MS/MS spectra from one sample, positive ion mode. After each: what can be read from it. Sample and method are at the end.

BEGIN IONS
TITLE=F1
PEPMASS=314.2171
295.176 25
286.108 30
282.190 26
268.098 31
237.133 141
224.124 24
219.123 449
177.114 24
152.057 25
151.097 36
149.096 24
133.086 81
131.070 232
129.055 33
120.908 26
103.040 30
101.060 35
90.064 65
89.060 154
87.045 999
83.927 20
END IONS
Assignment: Ion formula probably C13H32NO7+. This spectrum alone may not be enough to confirm it. Confidence 0.68. Retention 159 s.
Structure candidates for C13H28O7 [M+NH4]+, most likely first: 21% hexaethylene glycol monomethyl ether, COCCOCCOCCOCCOCCOCCO; 4% OCCCOCCOCCOCCOCCOCCO; 75% something else

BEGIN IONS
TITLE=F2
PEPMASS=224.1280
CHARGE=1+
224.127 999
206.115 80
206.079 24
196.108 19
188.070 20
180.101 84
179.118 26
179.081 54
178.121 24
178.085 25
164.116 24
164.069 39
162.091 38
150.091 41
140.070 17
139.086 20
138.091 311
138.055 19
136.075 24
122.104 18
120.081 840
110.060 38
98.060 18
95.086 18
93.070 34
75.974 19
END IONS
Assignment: Small ions: 138.091 C8H12NO+, 120.081 C8H10N+. Tentative formulas, best first: C12H18NO3+, score 0.92. The first would be C12H17NO3 as [M+H]+. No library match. Retention 54 s.

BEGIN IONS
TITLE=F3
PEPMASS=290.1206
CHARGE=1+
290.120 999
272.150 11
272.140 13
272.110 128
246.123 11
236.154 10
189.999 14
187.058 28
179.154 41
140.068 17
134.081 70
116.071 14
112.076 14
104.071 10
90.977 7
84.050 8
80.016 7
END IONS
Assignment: Losses from the precursor: H2O to 272.110. Ion formula probably C10H21NNaO7+. Retention 59 s.

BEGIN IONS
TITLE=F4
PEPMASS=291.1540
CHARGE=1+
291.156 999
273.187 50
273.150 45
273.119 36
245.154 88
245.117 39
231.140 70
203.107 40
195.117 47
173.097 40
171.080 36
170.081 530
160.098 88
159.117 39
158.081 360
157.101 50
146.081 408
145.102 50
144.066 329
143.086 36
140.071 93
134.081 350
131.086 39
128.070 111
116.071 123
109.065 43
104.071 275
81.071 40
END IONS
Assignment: Possibly a dimer of the ion at 146.081. Small ions: 146.081 C6H12NO3+, 144.066 C6H10NO3+, 134.081 C5H12NO3+. Tentative formulas, best first: C12H23N2O6+, score 0.15. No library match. Retention 82 s.

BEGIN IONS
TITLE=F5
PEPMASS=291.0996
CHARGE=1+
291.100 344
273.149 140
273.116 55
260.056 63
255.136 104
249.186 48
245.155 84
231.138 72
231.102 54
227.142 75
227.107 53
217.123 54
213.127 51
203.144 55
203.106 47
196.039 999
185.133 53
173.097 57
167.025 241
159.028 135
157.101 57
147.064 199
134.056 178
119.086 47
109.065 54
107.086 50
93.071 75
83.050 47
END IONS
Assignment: Small ions: 109.065 C7H9O+, 107.086 C8H11+, 93.071 C7H9+. No confident formula. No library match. Retention 53 s.

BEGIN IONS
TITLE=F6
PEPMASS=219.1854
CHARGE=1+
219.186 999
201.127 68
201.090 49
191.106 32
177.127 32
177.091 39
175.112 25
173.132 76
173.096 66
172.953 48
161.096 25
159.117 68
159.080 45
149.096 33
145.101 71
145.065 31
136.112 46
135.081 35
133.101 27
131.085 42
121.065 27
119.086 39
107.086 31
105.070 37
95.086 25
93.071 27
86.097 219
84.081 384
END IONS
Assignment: Ion C14H23N2+, likely [M+H]+ of C14H22N2; structure open. Confidence 0.83. Retention 49 s.

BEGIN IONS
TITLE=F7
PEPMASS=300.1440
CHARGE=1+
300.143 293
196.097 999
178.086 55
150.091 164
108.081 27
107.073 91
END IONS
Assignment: Small ions: 150.091 C9H12NO+. Tentative formulas, best first: C14H22NO6+, score 0.89. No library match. Retention 51 s.

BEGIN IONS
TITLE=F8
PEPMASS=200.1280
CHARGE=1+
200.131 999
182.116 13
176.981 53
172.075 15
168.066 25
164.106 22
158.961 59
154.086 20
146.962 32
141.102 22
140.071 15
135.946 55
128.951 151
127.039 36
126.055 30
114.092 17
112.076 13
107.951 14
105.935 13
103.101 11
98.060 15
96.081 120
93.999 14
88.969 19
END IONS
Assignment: Losses from the precursor: 2 H2O to 164.106, C2H6O to 154.086. Small ions: 127.039 C6H7O3+, 126.055 C6H8NO2+, 96.081 C6H10N+. No confident formula. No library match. Retention 144 s.

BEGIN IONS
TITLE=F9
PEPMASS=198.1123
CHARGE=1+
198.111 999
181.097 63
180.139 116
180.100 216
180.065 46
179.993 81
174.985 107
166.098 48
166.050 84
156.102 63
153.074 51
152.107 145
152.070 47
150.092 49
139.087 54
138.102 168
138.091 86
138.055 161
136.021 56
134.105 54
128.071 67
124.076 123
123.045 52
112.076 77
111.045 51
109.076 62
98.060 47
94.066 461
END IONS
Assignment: Losses from the precursor: C2H2O to 156.102, CH2O2 to 152.107, C2H4O2 to 138.091. Small ions: 138.102 C7H12N3+, 138.055 C7H8NO2+, 94.066 C6H8N+. No confident formula. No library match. Retention 49 s.

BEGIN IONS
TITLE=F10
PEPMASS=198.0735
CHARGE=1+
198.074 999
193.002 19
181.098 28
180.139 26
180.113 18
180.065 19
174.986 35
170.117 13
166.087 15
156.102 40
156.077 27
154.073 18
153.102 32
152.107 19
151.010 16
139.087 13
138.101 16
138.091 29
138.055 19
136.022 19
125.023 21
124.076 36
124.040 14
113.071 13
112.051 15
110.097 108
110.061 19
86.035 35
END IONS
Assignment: Ion formula probably C7H13NNaO4+. Retention 53 s.

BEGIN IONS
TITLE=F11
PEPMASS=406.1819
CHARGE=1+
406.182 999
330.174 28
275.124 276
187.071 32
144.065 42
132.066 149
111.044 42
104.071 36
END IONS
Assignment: Small ions: 132.066 C5H10NO3+, 111.044 C6H7O2+, 104.071 C4H10NO2+. Tentative formulas, best first: C16H28N3O9+, score 0.70. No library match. Retention 55 s.

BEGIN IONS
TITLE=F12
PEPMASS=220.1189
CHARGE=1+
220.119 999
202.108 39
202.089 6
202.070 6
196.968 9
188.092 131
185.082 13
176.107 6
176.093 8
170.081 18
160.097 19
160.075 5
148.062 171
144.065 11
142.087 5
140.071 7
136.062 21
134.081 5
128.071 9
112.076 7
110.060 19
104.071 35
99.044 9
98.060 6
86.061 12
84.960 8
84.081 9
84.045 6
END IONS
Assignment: Losses from the precursor: H2O to 202.108. Tentatively Zeatin, CC(=CCNc1nc[nH]c2ncnc1-2)CO (C10H13N5O, [M+H]+). Class: Imidazopyrimidines. Confidence 0.57. Retention 50 s.
Structure candidates for C10H13N5O [M+H]+, most likely first: 57% Zeatin, CC(=CCNc1nc[nH]c2ncnc1-2)CO; 43% something else

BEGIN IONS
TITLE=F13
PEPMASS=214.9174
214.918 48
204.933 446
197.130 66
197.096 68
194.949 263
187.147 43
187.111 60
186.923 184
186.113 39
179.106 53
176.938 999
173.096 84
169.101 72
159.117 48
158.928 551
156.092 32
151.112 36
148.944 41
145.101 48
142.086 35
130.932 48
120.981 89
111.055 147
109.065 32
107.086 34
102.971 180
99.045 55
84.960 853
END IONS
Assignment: Reads as inorganic or metal-containing ion. Confidence 0.80. Retention 52 s.

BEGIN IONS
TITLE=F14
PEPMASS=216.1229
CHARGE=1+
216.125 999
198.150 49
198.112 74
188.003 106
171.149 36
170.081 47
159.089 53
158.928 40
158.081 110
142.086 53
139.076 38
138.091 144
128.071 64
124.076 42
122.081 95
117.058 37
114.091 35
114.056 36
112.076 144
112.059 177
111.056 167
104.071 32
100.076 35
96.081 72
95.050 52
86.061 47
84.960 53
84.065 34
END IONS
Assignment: Losses from the precursor: H2O to 198.112, C2H6O to 170.081. Ion C10H18NO4+, likely [M+H]+ of C10H17NO4; structure open. Confidence 0.83. Retention 49 s.

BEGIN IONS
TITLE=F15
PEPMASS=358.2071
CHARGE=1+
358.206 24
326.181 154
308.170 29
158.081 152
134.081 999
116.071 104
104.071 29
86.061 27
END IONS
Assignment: Small ions: 158.081 C7H12NO3+, 134.081 C5H12NO3+, 116.071 C5H10NO2+. Tentative formulas, best first: C14H32NO9+, score 0.82. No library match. Retention 58 s.

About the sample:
Source given for the study: environmental samples
MS platform: Q Exactive
Preparation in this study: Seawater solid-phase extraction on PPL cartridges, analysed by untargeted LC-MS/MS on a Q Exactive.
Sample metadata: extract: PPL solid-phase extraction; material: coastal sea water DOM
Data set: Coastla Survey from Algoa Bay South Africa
